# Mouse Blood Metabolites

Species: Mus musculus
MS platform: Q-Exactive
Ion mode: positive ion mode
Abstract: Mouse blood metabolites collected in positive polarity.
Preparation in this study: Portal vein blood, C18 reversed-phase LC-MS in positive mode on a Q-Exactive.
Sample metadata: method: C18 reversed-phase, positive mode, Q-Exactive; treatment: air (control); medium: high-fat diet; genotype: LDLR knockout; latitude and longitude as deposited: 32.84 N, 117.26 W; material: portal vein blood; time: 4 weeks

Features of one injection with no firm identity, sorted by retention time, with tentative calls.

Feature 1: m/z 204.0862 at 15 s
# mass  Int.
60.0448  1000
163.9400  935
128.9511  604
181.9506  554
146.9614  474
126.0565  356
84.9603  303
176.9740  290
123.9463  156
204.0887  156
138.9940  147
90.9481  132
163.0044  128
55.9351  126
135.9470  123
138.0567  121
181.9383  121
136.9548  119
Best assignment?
Ion formula probably C8H14NO5+. This scan alone may not settle the call. Some main peaks are unassigned, so the spectrum may be mixed.

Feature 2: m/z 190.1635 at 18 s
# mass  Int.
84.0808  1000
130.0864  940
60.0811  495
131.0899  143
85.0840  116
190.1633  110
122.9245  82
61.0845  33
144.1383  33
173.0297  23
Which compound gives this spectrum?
Ion formula C9H21N2O2+; adduct and structure open. Class: Carboxylic acids and derivatives. What was isolated is the M+1 isotope of that ion.

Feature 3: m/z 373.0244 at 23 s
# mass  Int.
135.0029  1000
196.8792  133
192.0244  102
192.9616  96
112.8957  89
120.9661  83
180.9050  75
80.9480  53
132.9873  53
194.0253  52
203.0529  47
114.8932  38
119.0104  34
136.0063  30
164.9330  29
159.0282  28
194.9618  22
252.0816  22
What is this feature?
Reads as inorganic or metal-containing ion.

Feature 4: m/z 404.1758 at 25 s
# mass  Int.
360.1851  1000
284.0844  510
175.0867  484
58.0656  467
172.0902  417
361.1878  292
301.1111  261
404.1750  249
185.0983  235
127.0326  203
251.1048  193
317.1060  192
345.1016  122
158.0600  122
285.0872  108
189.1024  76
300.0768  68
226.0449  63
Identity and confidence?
Losses from the precursor: CO2 to 360.1851, C3H9N to 345.1016. Fragments with one fitting formula: 58.0656 C3H8N+.

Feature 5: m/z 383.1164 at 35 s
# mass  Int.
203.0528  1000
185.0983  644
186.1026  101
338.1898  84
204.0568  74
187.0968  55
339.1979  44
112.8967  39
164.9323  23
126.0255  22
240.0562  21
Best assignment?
Losses from the precursor: C6H12O6 to 203.0528. Ranked ion formulas (unconfirmed): C19H19N4O3S+ (74% of fragment height).

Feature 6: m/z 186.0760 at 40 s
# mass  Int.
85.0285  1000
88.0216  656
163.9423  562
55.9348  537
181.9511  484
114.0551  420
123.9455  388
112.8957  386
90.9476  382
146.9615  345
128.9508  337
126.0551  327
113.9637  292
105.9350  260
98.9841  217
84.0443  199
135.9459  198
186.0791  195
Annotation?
Reads as inorganic or metal-containing ion.

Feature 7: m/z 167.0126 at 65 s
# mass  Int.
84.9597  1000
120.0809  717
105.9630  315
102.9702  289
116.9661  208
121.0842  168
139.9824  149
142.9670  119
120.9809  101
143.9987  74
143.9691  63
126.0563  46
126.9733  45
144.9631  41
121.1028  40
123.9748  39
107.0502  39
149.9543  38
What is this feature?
Reads as calcium adduct ion (CaC5H7N2O2+).

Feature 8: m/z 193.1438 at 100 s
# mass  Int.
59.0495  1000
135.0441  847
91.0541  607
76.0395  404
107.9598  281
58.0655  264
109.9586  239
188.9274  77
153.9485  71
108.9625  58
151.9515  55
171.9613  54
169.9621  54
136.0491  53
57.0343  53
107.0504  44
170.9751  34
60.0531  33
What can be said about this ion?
C9H21O4+; most likely C9H20O4 as [M+H]+. No structure assigned. Some main peaks are unassigned, so the spectrum may be mixed.

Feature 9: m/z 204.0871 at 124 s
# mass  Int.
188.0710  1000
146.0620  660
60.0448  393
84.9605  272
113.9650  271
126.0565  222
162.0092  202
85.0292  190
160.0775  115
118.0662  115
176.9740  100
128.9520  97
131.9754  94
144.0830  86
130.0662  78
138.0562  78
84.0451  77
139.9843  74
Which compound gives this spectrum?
Ion formula probably C8H14NO5+. This ion alone may not settle the call. Some main peaks are unassigned, so the spectrum may be mixed.

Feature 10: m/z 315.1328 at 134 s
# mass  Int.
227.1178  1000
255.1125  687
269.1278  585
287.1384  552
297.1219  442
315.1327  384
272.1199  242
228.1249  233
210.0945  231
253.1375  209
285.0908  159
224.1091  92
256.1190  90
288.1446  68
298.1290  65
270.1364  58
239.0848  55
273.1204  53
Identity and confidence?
C17H19N2O4+; most likely C17H18N2O4 as [M+H]+. No structure assigned.
Annotated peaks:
- 227.1178 = C14H15N2O+ loss of C3H4O3
- 228.1249 = C14H16N2O+•
- 255.1125 = C15H15N2O2+ loss of C2H4O2
- 269.1278 = C16H17N2O2+ loss of CH2O2
- 287.1384 = C16H19N2O3+ loss of CO
- 297.1219 = C17H17N2O3+ loss of H2O
- 315.1327 = precursor
Structure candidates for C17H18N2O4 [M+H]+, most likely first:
- C=CC1=C(C)C(=O)NC1=Cc1[nH]c(C=O)c(CCC(=O)O)c1C, p=0.27
- C=CC1=C(C)C(=Cc2[nH]c(C=O)c(CCC(=O)O)c2C)NC1=O, p=0.06
- other, p=0.67

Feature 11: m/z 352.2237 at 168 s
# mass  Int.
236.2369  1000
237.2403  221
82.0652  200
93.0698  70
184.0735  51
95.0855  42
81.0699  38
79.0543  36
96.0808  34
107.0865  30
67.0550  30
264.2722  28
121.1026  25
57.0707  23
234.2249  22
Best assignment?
Ion formula C16H35NO5P+; adduct and structure open.

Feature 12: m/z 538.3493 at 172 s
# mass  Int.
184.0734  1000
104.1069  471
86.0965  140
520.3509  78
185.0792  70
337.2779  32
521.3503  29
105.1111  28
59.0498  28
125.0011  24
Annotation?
Probably LPC 18:1;O, C26H52NO8P, as [M+H]+.
Annotated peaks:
- 86.0965 = C5H12N+
- 104.1069 = C5H14NO+
- 184.0734 = C5H15NO4P+

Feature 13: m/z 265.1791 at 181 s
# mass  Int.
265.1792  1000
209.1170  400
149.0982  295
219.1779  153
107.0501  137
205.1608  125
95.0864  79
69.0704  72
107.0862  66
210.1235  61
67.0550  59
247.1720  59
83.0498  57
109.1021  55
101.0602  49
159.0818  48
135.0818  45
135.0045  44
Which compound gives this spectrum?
C16H25O3+; most likely C16H24O3 as [M+H]+. No structure assigned.
Annotated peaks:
- 67.0550 = C5H7+
- 69.0704 = C5H9+
- 83.0498 = C5H7O+
- 95.0864 = C7H11+
- 101.0602 = C5H9O2+
- 107.0501 = C7H7O+
- 107.0862 = C8H11+
- 109.1021 = C8H13+
- 209.1170 = C12H17O3+ loss of C4H8
- 265.1792 = precursor

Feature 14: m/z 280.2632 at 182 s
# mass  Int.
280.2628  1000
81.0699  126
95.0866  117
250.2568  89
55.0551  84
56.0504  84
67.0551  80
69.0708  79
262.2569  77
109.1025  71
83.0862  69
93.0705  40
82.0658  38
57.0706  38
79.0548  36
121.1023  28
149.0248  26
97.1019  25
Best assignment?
Tentatively the lipid SPB 18:2;O2 (C18H35NO2, [M+H-H2O]+).
Annotated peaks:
- 55.0551 = C4H7+
- 56.0504 = C3H6N+
- 57.0706 = C4H9+
- 67.0551 = C5H7+
- 69.0708 = C5H9+
- 79.0548 = C6H7+
- 81.0699 = C6H9+
- 82.0658 = C5H8N+
- 83.0862 = C6H11+
- 93.0705 = C7H9+
- 95.0866 = C7H11+
- 97.1019 = C7H13+
- 121.1023 = C9H13+
- 280.2628 = precursor

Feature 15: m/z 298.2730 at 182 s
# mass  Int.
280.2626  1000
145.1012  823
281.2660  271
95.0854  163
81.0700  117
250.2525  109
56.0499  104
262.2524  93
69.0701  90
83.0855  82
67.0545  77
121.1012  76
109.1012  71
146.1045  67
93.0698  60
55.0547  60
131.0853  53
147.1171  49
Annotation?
Tentatively the lipid SPB 18:2;O2 (C18H35NO2, [M+H]+).
Annotated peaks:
- 55.0547 = C4H7+
- 56.0499 = C3H6N+
- 67.0545 = C5H7+
- 69.0701 = C5H9+
- 81.0700 = C6H9+
- 83.0855 = C6H11+
- 93.0698 = C7H9+
- 95.0854 = C7H11+
- 109.1012 = C8H13+
- 121.1012 = C9H13+
- 131.0853 = C10H11+
- 145.1012 = C11H13+
- 147.1171 = C11H15+
- 250.2525 = C17H32N+ loss of CH4O2
- 262.2524 = C18H32N+ loss of 2 H2O
- 280.2626 = C18H34NO+ loss of H2O
